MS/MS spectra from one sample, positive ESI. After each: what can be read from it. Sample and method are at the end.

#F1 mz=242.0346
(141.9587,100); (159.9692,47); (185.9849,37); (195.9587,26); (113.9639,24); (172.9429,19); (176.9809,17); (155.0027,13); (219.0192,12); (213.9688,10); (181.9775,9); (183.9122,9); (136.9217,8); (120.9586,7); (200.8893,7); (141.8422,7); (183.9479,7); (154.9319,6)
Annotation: Reads as inorganic or metal-containing ion. (p = 0.80). Retention 334 s.

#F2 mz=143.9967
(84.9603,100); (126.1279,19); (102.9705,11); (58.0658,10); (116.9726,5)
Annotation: Reads as inorganic or metal-containing ion. This scan alone may not settle the call. (p = 0.78). Retention 335 s.

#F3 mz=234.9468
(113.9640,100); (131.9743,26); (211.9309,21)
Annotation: Reads as inorganic or metal-containing ion. (p = 0.80). Retention 335 s.

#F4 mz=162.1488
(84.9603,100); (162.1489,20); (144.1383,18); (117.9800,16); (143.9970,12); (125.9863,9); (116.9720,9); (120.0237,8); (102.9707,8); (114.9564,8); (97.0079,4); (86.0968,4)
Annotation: Best ion formula, uncertain: C8H20NO2+. Some main peaks are unassigned, so the spectrum may be mixed. Retention 337 s.

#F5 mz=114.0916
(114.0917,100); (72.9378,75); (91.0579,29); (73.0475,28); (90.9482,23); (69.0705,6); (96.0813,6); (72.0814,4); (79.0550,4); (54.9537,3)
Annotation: Composition C6H12NO+; not identified further. This scan alone may not settle the call. Some main peaks are unassigned, so the spectrum may be mixed. Retention 337 s.

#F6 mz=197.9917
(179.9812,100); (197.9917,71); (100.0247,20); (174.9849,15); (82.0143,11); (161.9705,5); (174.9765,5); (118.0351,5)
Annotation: Reads as inorganic or metal-containing ion. This scan alone may not settle the call. (p = 0.64). Retention 338 s.

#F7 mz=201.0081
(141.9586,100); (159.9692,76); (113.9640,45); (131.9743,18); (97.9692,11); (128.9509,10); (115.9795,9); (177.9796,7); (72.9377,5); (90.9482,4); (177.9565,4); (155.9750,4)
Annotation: Reads as inorganic or metal-containing ion. (p = 0.80). Retention 338 s.

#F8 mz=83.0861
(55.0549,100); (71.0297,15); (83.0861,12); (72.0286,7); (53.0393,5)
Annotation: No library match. Formula: undetermined. Mass differences fit C2H4 to 55.0549. Fragments with one fitting formula: 55.0549 C4H7+. Retention 340 s.

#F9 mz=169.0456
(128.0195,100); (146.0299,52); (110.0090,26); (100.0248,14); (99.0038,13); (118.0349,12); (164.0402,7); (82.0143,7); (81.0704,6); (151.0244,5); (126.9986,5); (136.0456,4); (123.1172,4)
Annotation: Probably not a sample metabolite as such: magnesium adduct ion, MgC5H9N2O3+. (p = 0.93). Retention 341 s.

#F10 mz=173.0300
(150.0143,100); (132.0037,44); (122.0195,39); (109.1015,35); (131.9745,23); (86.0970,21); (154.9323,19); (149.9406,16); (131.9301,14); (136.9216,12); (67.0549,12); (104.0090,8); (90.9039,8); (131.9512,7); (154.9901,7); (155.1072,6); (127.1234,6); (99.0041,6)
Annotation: Reads as inorganic or metal-containing ion. This scan alone may not settle the call. (p = 0.78). Retention 341 s.

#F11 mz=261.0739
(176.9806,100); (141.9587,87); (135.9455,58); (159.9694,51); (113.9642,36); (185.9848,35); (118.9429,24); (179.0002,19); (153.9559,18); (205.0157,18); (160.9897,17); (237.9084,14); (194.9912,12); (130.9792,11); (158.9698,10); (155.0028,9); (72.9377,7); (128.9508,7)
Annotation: Probably not a sample metabolite as such: iron adduct ion, FeC6H20N3O3Na+. (p = 0.95). Retention 341 s.

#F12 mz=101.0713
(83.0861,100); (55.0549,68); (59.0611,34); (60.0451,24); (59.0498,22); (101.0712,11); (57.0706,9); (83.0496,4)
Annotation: Best ion formula, uncertain: C4H9N2O+. Retention 341 s.

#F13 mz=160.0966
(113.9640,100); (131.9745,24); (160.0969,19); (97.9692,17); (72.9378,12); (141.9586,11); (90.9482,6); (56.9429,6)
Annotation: Best ion formula, uncertain: C7H14NO3+. This spectrum alone may not be enough to confirm it. Some main peaks are unassigned, so the spectrum may be mixed. Retention 342 s.

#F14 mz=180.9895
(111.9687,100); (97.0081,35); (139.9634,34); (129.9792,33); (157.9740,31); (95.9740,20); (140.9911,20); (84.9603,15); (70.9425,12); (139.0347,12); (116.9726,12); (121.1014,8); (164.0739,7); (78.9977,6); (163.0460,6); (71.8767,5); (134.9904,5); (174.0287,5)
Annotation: Reads as inorganic or metal-containing ion. (p = 0.80). Retention 342 s.

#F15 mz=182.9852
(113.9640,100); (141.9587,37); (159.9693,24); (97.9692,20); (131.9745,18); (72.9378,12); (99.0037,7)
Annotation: Reads as inorganic or metal-containing ion. (p = 0.80). Retention 343 s.

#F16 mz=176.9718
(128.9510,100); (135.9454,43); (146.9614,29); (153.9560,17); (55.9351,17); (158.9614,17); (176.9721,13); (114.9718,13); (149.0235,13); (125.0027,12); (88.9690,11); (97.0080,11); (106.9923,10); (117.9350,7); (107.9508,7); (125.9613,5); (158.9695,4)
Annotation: Reads as inorganic or metal-containing ion. (p = 0.80). Retention 343 s.

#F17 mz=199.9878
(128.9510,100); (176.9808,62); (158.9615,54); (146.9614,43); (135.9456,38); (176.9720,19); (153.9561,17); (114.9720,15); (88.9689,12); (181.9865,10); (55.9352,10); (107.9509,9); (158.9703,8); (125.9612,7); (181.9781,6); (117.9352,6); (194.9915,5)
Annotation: Reads as inorganic or metal-containing ion. (p = 0.80). Retention 344 s.

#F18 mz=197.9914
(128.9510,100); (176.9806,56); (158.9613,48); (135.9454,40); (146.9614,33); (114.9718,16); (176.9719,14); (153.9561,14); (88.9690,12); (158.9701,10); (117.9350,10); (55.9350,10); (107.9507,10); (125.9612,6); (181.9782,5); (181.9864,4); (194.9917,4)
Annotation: Reads as inorganic or metal-containing ion. (p = 0.80). Retention 344 s.

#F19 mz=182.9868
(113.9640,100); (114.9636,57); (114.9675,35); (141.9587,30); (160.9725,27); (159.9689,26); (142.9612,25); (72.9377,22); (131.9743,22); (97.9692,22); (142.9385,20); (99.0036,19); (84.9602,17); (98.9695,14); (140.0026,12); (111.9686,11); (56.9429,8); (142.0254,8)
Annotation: Reads as inorganic or metal-containing ion. (p = 0.80). Retention 344 s.

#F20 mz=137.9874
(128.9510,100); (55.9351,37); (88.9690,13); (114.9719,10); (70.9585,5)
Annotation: Reads as inorganic or metal-containing ion. (p = 0.80). Retention 345 s.

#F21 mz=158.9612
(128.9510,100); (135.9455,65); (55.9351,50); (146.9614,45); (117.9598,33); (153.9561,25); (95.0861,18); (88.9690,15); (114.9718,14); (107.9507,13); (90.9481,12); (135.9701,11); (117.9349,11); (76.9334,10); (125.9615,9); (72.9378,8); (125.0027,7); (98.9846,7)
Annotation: Reads as inorganic or metal-containing ion. (p = 0.80). Retention 345 s.

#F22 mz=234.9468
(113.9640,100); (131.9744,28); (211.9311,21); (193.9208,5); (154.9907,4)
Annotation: Reads as inorganic or metal-containing ion. (p = 0.80). Retention 346 s.

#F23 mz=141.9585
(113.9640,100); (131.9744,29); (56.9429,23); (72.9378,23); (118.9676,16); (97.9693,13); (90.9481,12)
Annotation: Reads as inorganic or metal-containing ion. (p = 0.80). Retention 347 s.

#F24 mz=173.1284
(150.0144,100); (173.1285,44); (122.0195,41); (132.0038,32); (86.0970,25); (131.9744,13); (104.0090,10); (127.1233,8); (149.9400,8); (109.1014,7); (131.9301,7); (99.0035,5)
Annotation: C8H17N2O2+; most likely C8H16N2O2 as [M+H]+. No structure assigned. Some main peaks are unassigned, so the spectrum may be mixed. Retention 349 s.

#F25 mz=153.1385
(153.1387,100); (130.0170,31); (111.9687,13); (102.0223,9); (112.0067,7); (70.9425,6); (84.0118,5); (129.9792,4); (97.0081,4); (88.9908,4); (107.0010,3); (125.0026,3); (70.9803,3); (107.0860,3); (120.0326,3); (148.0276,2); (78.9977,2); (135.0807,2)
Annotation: Composition C9H17N2+; not identified further. This ion alone may not settle the call. Retention 350 s.

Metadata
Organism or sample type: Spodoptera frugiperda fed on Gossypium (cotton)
Mass spectrometer: Q Exactive
Preparation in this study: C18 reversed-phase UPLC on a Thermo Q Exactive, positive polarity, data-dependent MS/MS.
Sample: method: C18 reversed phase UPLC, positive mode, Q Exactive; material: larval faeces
Title: Massive Cotton pos gutcontent faeces
